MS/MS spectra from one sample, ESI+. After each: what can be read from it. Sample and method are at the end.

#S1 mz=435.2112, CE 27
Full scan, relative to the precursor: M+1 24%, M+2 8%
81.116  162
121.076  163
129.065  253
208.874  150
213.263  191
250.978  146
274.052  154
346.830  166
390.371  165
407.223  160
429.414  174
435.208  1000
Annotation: Best ion formula, uncertain: C22H36KO6+. This ion alone may not settle the call. Some main peaks are unassigned, so the spectrum may be mixed. Retention time: 1.2 min.

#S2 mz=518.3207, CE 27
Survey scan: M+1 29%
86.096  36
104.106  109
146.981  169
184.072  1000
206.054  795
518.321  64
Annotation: Likely the lipid LPC 18:3 (C26H48NO7P, [M+H]+). A better scan would help confirm this. (p = 0.79). Retention time: 1.2 min.

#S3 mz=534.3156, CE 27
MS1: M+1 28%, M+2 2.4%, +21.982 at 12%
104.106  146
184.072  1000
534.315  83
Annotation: Assigned ions: 184.072 C5H15NO4P+, 104.106 C5H14NO+. Likely the lipid PC 18:2 (C26H48NO8P, [M+H]+). (p = 0.87). Retention time: 1.3 min.

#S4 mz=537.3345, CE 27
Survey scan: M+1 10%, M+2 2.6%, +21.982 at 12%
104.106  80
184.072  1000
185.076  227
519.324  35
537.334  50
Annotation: Tentatively the lipid LPC 18:2;O (C26H50NO8P, [M+H]+). The selected precursor is its M+1 isotope peak. (p = 0.83). Retention time: 1.3 min.

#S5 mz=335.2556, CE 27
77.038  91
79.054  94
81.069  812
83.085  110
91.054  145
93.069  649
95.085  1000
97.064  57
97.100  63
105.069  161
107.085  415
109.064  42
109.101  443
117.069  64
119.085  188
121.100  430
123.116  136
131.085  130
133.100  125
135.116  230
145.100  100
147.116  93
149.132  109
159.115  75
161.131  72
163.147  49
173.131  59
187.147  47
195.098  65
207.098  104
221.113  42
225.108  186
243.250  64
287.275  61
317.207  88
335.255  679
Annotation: Main product ions: 95.085 C7H11+, 81.069 C6H9+. Tentatively the lipid MG 18:3 (C21H36O4, [M+H-H2O]+). (p = 0.68) The spectrum may be mixed. Retention time: 1.3 min.

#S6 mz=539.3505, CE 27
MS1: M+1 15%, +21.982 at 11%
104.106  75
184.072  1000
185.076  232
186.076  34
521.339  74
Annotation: Tentatively the lipid PC 18:0 (C26H52NO8P, [M+H]+). The selected precursor is its M+1 isotope peak. (p = 0.51). Retention time: 1.3 min.

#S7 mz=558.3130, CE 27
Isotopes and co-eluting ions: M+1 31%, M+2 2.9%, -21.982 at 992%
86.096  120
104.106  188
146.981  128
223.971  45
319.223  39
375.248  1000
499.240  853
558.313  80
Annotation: Precursor loses C3H9N to 499.240. Tentatively the lipid LPC 18:2;O (C26H50NO8P, [M+Na]+). This ion alone may not settle the call. (p = 0.87). Retention time: 1.3 min.

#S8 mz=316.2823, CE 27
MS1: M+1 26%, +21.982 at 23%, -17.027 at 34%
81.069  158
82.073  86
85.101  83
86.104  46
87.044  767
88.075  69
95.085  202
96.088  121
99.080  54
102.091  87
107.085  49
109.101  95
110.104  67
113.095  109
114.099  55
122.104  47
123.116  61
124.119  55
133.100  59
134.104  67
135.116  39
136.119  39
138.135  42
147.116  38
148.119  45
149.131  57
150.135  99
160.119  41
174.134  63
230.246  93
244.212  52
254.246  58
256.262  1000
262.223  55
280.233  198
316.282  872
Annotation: Precursor loses C2H4O2 to 256.262. Fragments: 256.262 C16H34NO+, 113.095 C7H13O+, 109.101 C8H13+, 95.085 C7H11+, 87.044 C4H7O2+, 81.069 C6H9+. Best ion formula, uncertain: C18H38NO3+. (p = 0.72). Retention time: 1.3 min.

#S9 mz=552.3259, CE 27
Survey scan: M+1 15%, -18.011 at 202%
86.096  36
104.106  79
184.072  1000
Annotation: Assigned ions: 184.072 C5H15NO4P+, 104.106 C5H14NO+. Tentatively the lipid PC 18:1;O (C26H50NO9P, [M+H]+). (p = 0.72). Retention time: 1.3 min.

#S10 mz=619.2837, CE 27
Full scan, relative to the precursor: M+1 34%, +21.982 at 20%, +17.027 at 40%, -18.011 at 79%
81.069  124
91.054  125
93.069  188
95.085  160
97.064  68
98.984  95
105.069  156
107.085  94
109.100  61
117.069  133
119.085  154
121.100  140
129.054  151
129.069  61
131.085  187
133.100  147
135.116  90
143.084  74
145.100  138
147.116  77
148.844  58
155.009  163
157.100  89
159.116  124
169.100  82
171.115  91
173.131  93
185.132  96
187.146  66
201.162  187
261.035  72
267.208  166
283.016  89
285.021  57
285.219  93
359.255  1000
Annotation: Fragments: 359.255 C23H35O3+, 201.162 C15H21+, 155.009 C3H8O5P+, 131.085 C10H11+, 95.085 C7H11+, 93.069 C7H9+. Likely the lipid LPI 20:5 (C29H47O12P, [M+H]+). (p = 0.80). Retention time: 1.3 min.

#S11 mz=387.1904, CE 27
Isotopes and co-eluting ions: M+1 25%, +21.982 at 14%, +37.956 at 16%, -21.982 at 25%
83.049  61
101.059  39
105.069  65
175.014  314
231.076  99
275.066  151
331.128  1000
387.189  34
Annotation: Precursor loses C4H8 to 331.128. Best ion formula, uncertain: C21H27N2O5+. A better scan would help confirm this. (p = 0.75). Retention time: 1.4 min.

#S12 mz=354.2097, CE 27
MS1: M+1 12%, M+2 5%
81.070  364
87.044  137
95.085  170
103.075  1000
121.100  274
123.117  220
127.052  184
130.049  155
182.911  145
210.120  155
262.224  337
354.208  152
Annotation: Fragments with one fitting formula: 130.049 C5H8NO3+, 123.117 C9H15+, 81.070 C6H9+. Formula: undetermined. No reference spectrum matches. Retention time: 1.4 min.

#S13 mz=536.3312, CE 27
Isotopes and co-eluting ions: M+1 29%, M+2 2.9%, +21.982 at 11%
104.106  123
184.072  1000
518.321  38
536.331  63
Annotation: Peaks explained: 184.072 C5H15NO4P+, 104.106 C5H14NO+. Tentatively the lipid LPC 18:2;O (C26H50NO8P, [M+H]+). (p = 0.94). Retention time: 1.4 min.

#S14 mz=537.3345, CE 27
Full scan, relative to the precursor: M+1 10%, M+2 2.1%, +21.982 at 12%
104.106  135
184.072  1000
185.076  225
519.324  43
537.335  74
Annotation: Tentatively the lipid LPC 18:2;O (C26H50NO8P, [M+H]+). The selected precursor is its M+1 isotope peak. (p = 0.83). Retention time: 1.4 min.

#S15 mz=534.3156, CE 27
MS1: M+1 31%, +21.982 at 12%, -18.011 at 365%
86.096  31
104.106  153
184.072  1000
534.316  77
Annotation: Fragments: 184.072 C5H15NO4P+, 104.106 C5H14NO+. Likely the lipid PC 18:2 (C26H48NO8P, [M+H]+). (p = 0.87). Retention time: 1.4 min.

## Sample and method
Organism: Helicoverpa armigera
MS platform: Thermo Fusion Tribrid Orbitrap
Study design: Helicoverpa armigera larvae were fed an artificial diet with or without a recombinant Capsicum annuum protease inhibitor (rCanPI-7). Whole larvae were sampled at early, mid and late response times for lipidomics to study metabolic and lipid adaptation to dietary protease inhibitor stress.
Time: late response (48 h)
Medium: artificial diet
Treatment: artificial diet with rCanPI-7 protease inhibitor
Material: whole larvae
Method: positive mode
Dataset: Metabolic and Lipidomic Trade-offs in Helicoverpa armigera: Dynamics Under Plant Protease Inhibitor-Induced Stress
